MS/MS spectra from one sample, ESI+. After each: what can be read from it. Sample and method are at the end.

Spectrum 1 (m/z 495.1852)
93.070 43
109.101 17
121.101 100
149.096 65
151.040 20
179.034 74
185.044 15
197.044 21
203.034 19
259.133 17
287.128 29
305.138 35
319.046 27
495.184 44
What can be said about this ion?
Tentative composition C24H31O11+. tR 4.8 min.
Annotated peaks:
  495.184 = C24H31O11+ precursor
  319.046 = C15H11O8+ loss of C9H20O3
  305.138 = C17H21O5+ loss of C7H10O6
  287.128 = C17H19O4+
  259.133 = C16H19O3+
  203.034 = C11H7O4+
  197.044 = C9H9O5+
  185.044 = C8H9O5+
  179.034 = C9H7O4+
  151.040 = C8H7O3+
  149.096 = C10H13O+
  121.101 = C9H13+
  109.101 = C8H13+
  93.070 = C7H9+

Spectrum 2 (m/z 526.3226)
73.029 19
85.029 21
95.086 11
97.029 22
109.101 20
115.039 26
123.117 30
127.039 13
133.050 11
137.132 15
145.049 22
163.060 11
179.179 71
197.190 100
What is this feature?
[M+NH4]+ of C24H44O11; a weak lead is CC(O)CCC1C(C)CC(OC2OC(COC3OCC(O)(CO)C3O)C(O)C(O)C2O)CC1(C)C or something close to it. tR 4.8 min.
Annotated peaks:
  197.190 = C13H25O+
  179.179 = C13H23+
  163.060 = C6H11O5+
  145.049 = C6H9O4+
  137.132 = C10H17+
  133.050 = C5H9O4+
  127.039 = C6H7O3+
  123.117 = C9H15+
  115.039 = C5H7O3+
  109.101 = C8H13+
  97.029 = C5H5O2+
  95.086 = C7H11+
  85.029 = C4H5O2+
  73.029 = C3H5O2+

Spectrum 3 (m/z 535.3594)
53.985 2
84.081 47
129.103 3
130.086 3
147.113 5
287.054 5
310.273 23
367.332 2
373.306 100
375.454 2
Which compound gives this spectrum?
Tentative composition C26H51N2O9+. Another ion of the same compound would help confirm this. tR 5.0 min.
Annotated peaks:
  373.306 = C20H41N2O4+ loss of C6H10O5
  310.273 = C19H36NO2+
  147.113 = C6H15N2O2+
  84.081 = C5H10N+

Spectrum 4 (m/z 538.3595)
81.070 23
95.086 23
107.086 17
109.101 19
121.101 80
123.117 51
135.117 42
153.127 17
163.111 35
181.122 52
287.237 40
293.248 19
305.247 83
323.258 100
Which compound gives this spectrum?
Fragments with one fitting formula: 135.117 C10H15+, 123.117 C9H15+, 121.101 C9H13+, 109.101 C8H13+, 107.086 C8H11+, 95.086 C7H11+, 81.070 C6H9+. Formula: undetermined. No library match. tR 5.1 min.

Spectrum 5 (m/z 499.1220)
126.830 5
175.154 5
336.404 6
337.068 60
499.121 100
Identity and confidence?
Tentative composition C23H24NaO11+. tR 5.2 min.
Chance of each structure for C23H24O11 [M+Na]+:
  linaroside, COc1ccc(-c2cc(=O)c3c(O)c(OC)c(OC4OC(CO)C(O)C(O)C4O)cc3o2)cc1: 0.28
  COc1cc(-c2coc3cc(OC4OC(CO)C(O)C(O)C4O)ccc3c2=O)cc(O)c1OC: 0.09
  7,4'-dimethoxy-6-hydroxyl-auraone-4-O-beta-glucopyranoside, COc1ccc(C=C2Oc3c(OC)c(O)cc(OC4OC(CO)C(O)C(O)C4O)c3C2=O)cc1: 0.05
  COc1ccc(-c2coc3cc(OC4OC(CO)C(O)C(O)C4O)c(OC)c(O)c3c2=O)cc1: 0.05
  COc1cc2occ(-c3ccc(OC4OC(CO)C(O)C(O)C4O)cc3)c(=O)c2c(O)c1OC: 0.04
  not listed: 0.49
Annotated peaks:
  499.121 = C23H24NaO11+ precursor
  337.068 = C17H14NaO6+ loss of C6H10O5

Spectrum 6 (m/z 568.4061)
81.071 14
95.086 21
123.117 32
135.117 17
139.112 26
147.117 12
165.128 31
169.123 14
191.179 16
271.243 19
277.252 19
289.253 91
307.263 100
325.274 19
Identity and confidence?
Candidate ion formulas, none certain: C28H58NO10+ 0.51. The first would be C28H54O10 as [M+NH4]+. Assuming C28H58NO10+: main product ions: 307.263 C20H35O2+, 289.253 C20H33O+, 277.252 C19H33O+, 271.243 C20H31+, 191.179 C14H23+, 169.123 C10H17O2+, 165.128 C11H17O+, 147.117 C11H15+, 139.112 C9H15O+, 135.117 C10H15+, 123.117 C9H15+, 95.086 C7H11+, 81.071 C6H9+. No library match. tR 5.0 min.

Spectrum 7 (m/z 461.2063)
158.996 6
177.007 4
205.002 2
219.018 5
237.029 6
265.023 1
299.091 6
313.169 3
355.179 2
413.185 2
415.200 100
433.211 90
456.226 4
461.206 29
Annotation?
Mass differences fit CO to 433.211, CH2O2 to 415.200. Candidate ion formulas, none certain: C19H33N4O7S+ 0.15. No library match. tR 5.1 min.

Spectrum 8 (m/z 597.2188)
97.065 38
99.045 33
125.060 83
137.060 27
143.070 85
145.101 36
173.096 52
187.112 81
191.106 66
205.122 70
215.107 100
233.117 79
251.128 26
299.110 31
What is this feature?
Likely formula C28H36O14 ([M+H]+, ion C28H37O14+). A better scan would help confirm this. tR 5.0 min.
Annotated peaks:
  251.128 = C14H19O4+
  233.117 = C14H17O3+
  215.107 = C14H15O2+
  205.122 = C13H17O2+
  191.106 = C12H15O2+
  187.112 = C13H15O+
  173.096 = C12H13O+
  145.101 = C11H13+
  143.070 = C7H11O3+
  137.060 = C8H9O2+
  125.060 = C7H9O2+
  99.045 = C5H7O2+
  97.065 = C6H9O+

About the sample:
Source: Operculicarya decaryi
Acquired on: Orbitrap Fusion
Material: leaf
Setting: botanical garden, adult live plants
Title: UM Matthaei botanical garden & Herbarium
Keywords: Plant peptides
